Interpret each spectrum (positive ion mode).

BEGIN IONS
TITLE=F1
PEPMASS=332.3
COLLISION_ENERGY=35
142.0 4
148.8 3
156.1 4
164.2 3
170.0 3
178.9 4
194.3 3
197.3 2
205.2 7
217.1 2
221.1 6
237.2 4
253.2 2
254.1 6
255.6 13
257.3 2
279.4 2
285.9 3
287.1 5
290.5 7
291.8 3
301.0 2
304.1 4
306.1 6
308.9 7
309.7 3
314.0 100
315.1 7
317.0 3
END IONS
Ion formula probably C18H38NO4+. The call may need more than this one scan. Retention 18.9 min.

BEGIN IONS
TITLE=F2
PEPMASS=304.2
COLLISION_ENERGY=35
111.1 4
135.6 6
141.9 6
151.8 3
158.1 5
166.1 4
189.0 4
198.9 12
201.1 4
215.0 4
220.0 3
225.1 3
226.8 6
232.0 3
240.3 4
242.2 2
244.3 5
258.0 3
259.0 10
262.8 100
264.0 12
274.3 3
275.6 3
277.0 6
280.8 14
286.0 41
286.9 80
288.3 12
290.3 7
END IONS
Ion formula probably C16H34NO4+. The call may need more than this one scan. Retention 19.1 min.

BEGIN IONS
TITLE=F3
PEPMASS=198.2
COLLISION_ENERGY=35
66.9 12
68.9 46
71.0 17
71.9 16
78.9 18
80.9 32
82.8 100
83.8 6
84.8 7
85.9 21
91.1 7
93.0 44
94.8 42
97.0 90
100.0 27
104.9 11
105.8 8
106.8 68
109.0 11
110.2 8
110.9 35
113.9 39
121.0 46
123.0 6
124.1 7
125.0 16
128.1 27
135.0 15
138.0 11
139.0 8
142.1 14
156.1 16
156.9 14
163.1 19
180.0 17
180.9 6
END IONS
Ion formula probably C12H24NO+. The call may need more than this one scan. The spectrum may be mixed. Retention 19.1 min.

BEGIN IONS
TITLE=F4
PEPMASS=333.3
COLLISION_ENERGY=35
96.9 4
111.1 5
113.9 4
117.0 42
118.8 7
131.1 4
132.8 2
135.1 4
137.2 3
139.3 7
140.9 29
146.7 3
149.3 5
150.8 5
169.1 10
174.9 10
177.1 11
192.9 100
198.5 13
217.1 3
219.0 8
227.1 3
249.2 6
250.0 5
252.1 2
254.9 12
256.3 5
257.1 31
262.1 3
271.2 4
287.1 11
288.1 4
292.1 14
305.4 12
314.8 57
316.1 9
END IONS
Ion formula probably C19H41O4+. The call may need more than this one scan. Retention 18.7 min.

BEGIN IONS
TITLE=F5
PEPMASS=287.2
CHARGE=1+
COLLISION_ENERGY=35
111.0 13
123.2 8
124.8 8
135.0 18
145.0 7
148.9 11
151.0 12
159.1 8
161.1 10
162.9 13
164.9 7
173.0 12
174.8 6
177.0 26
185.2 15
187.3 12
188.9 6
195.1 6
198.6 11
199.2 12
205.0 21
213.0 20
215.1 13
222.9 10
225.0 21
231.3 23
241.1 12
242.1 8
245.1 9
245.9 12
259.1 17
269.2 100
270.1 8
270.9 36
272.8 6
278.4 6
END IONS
Ion formula probably C16H31O4+. The call may need more than this one scan. Retention 18.7 min.

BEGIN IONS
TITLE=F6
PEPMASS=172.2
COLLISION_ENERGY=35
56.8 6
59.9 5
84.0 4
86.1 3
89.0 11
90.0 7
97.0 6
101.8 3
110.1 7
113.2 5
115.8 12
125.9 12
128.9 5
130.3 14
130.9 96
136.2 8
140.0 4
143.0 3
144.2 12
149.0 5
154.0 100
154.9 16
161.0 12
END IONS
Ion formula probably C10H22NO+. The call may need more than this one scan. The spectrum may be mixed. Retention 19.7 min.

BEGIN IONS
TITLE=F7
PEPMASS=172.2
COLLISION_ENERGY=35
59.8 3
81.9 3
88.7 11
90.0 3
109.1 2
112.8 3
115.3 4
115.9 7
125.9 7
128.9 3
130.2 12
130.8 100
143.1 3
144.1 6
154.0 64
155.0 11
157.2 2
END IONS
Ion formula probably C10H22NO+. The call may need more than this one scan. Retention 19.2 min.

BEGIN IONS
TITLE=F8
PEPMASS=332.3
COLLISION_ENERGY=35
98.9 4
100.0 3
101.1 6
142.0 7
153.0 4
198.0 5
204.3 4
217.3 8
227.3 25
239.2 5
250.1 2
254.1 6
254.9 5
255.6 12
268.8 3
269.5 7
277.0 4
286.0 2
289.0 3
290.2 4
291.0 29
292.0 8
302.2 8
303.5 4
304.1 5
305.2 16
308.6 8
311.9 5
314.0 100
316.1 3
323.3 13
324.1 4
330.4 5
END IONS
Ion formula probably C18H38NO4+. The call may need more than this one scan. Retention 19.8 min.

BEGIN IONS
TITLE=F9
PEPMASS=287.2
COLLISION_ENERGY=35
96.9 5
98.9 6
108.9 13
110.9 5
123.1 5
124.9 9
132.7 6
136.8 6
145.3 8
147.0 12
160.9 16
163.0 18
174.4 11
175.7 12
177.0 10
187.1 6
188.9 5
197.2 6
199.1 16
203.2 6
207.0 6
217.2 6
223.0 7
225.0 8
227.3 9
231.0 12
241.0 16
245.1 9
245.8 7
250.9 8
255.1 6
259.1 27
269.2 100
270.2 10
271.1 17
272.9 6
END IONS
Ion formula probably C16H31O4+. The call may need more than this one scan. Retention 19.0 min.

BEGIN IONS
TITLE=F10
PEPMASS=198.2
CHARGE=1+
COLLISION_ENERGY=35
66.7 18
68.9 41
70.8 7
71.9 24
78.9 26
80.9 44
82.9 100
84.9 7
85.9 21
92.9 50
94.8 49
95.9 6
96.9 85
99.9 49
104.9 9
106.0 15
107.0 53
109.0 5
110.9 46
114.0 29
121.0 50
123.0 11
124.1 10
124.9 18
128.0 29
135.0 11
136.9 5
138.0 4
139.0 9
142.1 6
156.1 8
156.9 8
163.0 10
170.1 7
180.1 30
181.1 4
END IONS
Ion formula probably C12H24NO+. The call may need more than this one scan. Retention 19.1 min.

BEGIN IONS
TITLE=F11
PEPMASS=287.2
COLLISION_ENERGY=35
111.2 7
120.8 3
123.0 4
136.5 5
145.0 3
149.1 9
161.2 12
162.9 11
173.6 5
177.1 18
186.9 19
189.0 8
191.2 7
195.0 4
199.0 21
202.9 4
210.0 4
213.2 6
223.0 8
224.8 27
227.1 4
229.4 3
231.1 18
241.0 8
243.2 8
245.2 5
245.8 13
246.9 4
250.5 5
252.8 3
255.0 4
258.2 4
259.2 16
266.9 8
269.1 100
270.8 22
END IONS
Ion formula probably C16H31O4+. The call may need more than this one scan. Retention 19.5 min.

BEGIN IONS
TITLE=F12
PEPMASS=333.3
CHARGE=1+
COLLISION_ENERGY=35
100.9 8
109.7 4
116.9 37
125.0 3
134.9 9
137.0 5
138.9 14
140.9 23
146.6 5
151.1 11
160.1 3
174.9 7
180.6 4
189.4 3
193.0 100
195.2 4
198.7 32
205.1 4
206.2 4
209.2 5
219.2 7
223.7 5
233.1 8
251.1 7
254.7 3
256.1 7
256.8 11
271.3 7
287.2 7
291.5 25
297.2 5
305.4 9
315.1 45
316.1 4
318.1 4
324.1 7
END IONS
Ion formula probably C19H41O4+. The call may need more than this one scan. Retention 18.6 min.

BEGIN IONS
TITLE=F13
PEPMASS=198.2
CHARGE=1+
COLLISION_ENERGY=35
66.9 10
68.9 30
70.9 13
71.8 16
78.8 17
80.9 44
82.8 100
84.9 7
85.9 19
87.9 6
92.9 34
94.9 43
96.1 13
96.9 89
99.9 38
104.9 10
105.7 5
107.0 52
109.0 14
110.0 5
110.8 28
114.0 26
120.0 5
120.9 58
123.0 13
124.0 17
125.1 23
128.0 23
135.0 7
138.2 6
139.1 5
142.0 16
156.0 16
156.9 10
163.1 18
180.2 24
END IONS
Ion formula probably C12H24NO+. The call may need more than this one scan. Retention 19.5 min.

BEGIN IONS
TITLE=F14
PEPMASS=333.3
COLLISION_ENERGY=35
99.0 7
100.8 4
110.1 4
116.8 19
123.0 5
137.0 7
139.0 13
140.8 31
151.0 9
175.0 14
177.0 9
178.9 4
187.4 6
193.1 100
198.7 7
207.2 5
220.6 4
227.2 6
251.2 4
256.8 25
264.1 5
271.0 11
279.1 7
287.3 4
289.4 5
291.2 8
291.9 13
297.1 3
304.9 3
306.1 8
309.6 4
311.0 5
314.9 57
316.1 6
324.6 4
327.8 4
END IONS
Ion formula probably C19H41O4+. The call may need more than this one scan. Retention 19.5 min.

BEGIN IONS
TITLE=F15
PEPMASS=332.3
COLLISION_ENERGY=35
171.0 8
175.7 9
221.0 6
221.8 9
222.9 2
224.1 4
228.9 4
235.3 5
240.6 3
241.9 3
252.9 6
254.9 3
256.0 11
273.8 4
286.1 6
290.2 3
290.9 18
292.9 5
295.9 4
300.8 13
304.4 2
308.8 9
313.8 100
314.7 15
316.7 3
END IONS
Ion formula probably C18H38NO4+. The call may need more than this one scan. Retention 18.8 min.

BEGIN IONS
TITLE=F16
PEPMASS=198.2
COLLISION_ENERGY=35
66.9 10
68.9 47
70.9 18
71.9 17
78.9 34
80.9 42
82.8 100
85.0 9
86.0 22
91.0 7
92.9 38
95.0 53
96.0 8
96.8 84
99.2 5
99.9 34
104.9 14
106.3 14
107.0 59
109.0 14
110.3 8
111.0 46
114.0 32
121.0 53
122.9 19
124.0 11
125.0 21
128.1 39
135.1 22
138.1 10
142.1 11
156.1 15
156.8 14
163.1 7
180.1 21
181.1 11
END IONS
Ion formula probably C12H24NO+. The call may need more than this one scan. The spectrum may be mixed. Retention 18.7 min.

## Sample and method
Acquired on: LTQ-FT (Thermo Fisher Scientific)
This injection: blank injection
Dataset: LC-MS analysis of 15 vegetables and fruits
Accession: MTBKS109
